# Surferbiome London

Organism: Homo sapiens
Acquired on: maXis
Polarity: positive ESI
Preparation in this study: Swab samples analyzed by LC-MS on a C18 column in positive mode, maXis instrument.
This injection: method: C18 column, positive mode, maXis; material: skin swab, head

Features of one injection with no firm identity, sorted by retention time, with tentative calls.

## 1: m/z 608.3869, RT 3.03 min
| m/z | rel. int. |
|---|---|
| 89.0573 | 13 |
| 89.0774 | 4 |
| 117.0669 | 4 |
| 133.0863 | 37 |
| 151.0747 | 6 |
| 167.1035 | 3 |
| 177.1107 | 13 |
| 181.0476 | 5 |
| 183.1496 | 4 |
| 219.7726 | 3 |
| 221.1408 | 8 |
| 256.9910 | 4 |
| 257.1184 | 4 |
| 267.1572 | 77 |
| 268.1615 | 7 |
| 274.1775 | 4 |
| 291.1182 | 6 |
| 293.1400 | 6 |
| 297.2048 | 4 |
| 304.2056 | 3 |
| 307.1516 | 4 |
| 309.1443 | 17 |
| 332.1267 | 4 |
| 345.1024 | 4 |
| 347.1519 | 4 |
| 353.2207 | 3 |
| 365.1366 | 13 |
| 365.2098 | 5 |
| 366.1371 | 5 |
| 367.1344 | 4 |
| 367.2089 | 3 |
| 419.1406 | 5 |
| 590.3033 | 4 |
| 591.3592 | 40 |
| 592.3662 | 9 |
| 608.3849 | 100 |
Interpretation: [M+NH4]+ of C26H54O14; a weak lead is HO-PEG13-OH, OCCOCCOCCOCCOCCOCCOCCOCCOCCOCCOCCOCCOCCO or something close to it.
Peak formulas, by exact mass: 133.0863 C6H13O3+; 151.0747 C9H11O2+; 177.1107 C8H17O4+; 221.1408 C13H19NO2+•; 267.1572 C15H23O4+; 274.1775 C17H24NO2+; 297.2048 C17H29O4+; 304.2056 C22H26N+; 307.1516 C17H23O5+; 347.1519 C12H27O11+; 591.3592 C26H55O14+ loss of NH3; 608.3849 precursor
Structure candidates for C26H54O14 [M+NH4]+, most likely first: HO-PEG13-OH, OCCOCCOCCOCCOCCOCCOCCOCCOCCOCCOCCOCCOCCO: 0.43; something else: 0.57

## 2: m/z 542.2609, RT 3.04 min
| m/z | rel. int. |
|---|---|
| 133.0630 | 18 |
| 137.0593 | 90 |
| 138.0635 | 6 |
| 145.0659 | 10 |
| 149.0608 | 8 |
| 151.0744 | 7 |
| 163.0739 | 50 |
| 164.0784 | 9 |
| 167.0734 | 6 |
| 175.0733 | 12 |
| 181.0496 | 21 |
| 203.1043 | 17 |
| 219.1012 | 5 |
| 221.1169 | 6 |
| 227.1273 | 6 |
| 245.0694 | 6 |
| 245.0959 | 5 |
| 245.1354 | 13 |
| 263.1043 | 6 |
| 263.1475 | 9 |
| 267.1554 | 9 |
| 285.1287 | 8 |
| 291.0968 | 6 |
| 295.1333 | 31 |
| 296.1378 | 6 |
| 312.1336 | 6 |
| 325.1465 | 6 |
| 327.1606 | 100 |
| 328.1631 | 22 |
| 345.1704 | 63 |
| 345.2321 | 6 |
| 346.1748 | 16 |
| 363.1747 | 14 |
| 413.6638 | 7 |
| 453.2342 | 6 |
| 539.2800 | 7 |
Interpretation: Ion formula probably C26H40NO11+. A better scan would help confirm this.
Peak formulas, by exact mass: 137.0593 C8H9O2+; 151.0744 C9H11O2+; 163.0739 C10H11O2+; 181.0496 C9H9O4+; 219.1012 C13H15O3+; 221.1169 C13H17O3+; 227.1273 C12H19O4+; 245.0959 C18H13O+; 263.1043 C18H15O2+; 263.1475 C12H23O6+; 295.1333 C19H19O3+; 325.1465 C13H25O9+

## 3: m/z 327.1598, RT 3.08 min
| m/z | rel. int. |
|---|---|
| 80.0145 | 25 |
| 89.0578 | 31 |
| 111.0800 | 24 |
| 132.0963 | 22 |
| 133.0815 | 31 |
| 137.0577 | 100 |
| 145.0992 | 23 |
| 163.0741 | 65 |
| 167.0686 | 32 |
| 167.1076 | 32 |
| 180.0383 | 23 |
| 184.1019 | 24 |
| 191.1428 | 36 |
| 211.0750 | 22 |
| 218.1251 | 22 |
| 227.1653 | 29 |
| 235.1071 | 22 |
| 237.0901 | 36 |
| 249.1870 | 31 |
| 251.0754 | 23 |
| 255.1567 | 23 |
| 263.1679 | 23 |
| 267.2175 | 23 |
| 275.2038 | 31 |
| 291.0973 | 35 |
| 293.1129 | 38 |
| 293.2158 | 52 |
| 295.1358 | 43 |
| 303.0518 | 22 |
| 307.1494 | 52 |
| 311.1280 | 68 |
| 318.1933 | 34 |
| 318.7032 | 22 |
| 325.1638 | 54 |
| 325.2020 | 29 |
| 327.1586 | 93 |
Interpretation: Ion formula probably C20H23O4+. Much of the strong signal is not assigned to this ion.
